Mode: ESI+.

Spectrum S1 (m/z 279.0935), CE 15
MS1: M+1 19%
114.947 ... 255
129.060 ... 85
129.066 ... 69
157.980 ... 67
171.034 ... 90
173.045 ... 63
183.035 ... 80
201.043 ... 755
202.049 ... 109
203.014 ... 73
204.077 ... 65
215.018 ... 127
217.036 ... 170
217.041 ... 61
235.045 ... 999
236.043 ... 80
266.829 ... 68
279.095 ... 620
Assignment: Best ion formula, uncertain: C18H16OP+. Much of the strong signal is not assigned to this ion. It comes off at 8.7 min.

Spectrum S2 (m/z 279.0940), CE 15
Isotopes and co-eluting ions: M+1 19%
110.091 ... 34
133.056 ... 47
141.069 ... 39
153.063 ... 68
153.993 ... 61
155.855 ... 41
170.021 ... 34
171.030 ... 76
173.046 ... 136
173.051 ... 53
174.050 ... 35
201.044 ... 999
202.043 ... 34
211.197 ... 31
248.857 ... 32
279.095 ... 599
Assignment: Ion C18H16OP+, likely [M+H]+ of C18H15OP; structure open. A better scan would help confirm this. It comes off at 0.5 min.
Fragment ions: 279.095 precursor; 201.044 C12H10OP+ loss of C6H6
Candidates for C18H15OP [M+H]+, with the chance of each: Triphenylphosphine oxide, O=P(c1ccccc1)(c1ccccc1)c1ccccc1 (0.10); not listed (0.90)

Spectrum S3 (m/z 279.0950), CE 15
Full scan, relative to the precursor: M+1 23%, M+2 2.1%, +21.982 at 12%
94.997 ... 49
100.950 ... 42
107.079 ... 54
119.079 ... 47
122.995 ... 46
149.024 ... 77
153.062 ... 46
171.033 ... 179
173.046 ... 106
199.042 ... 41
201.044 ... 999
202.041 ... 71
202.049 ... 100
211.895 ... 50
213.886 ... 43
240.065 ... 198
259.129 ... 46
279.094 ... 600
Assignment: Tentatively Triphenylphosphine oxide, O=P(c1ccccc1)(c1ccccc1)c1ccccc1 (C18H15OP, [M+H]+). Class: Benzene and substituted derivatives. It comes off at 10.3 min.
Fragment ions: 279.094 precursor; 201.044 C12H10OP+ loss of C6H6
Candidates for C18H15OP [M+H]+, with the chance of each: Triphenylphosphine oxide, O=P(c1ccccc1)(c1ccccc1)c1ccccc1 (0.62); not listed (0.38)

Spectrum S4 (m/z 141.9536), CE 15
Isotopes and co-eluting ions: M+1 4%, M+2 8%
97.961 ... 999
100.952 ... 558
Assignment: Likely inorganic or metal-containing ion. It comes off at 3.0 min.

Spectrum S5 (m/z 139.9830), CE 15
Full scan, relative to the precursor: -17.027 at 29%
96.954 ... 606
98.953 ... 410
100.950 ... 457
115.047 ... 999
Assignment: Likely inorganic or metal-containing ion. It comes off at 9.8 min.

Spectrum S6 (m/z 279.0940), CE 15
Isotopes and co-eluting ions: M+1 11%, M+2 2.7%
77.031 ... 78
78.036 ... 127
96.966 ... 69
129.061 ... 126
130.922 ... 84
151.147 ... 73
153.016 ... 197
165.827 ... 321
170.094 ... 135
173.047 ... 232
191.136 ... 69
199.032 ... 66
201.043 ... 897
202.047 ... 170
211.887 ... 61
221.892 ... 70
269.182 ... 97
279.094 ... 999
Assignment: Tentatively Triphenylphosphine oxide, O=P(c1ccccc1)(c1ccccc1)c1ccccc1 (C18H15OP, [M+H]+). It comes off at 9.2 min.

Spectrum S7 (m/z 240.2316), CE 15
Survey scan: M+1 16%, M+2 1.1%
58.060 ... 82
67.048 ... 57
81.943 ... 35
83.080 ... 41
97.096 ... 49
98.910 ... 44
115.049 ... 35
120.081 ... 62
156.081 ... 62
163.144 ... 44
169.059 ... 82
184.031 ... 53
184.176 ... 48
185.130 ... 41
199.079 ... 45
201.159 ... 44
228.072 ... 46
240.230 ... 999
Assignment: The ion is C15H30NO+. A better scan would help confirm this. It comes off at 9.8 min.

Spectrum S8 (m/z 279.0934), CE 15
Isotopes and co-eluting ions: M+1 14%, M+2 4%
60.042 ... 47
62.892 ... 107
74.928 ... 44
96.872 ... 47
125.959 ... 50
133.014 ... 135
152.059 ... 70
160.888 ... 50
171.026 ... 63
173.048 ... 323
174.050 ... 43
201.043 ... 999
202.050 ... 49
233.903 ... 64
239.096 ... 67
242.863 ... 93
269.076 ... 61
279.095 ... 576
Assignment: Tentatively Triphenylphosphine oxide, O=P(c1ccccc1)(c1ccccc1)c1ccccc1 (C18H15OP, [M+H]+). Class: Benzene and substituted derivatives. It comes off at 5.6 min.
Fragment ions: 279.095 precursor; 201.043 C12H10OP+ loss of C6H6
Candidates for C18H15OP [M+H]+, with the chance of each: Triphenylphosphine oxide, O=P(c1ccccc1)(c1ccccc1)c1ccccc1 (0.62); not listed (0.38)

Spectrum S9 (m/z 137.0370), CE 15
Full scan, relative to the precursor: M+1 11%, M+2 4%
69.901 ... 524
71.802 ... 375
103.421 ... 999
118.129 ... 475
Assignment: Best ion formula, uncertain: C11H5+. May be an in-source fragment. Much of the strong signal is not assigned to this ion. It comes off at 7.4 min.

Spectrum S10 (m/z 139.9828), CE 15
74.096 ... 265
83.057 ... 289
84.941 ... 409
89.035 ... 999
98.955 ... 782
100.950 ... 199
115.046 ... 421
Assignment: Likely inorganic or metal-containing ion. A better scan would help confirm this. It comes off at 10.3 min.

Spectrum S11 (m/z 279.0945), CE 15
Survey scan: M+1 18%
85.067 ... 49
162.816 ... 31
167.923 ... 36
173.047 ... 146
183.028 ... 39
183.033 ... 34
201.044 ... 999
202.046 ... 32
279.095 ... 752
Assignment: Ion C18H16OP+, likely [M+H]+ of C18H15OP; structure open. A better scan would help confirm this. It comes off at 2.8 min.
Fragment ions: 279.095 precursor; 201.044 C12H10OP+ loss of C6H6
Candidates for C18H15OP [M+H]+, with the chance of each: Triphenylphosphine oxide, O=P(c1ccccc1)(c1ccccc1)c1ccccc1 (0.10); not listed (0.90)

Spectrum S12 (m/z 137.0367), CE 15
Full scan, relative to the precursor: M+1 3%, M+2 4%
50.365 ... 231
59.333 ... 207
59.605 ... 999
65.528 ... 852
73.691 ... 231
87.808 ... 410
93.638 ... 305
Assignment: Best ion formula, uncertain: C11H5+. May be an in-source fragment. Much of the strong signal is not assigned to this ion. It comes off at 7.3 min.

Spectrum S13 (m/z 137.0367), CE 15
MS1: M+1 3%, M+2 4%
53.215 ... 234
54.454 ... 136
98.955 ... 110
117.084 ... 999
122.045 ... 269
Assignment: Best ion formula, uncertain: C11H5+. May be an in-source fragment. Much of the strong signal is not assigned to this ion. It comes off at 7.3 min.

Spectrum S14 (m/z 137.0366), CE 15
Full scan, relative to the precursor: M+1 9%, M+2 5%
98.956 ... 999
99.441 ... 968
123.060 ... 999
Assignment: Best ion formula, uncertain: C11H5+. May be an in-source fragment. Much of the strong signal is not assigned to this ion. It comes off at 7.3 min.

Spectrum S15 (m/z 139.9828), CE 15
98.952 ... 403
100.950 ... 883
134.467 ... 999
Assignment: Likely inorganic or metal-containing ion. A better scan would help confirm this. It comes off at 10.3 min.

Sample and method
Mass spectrometer: Waters SYNAPT G2-S
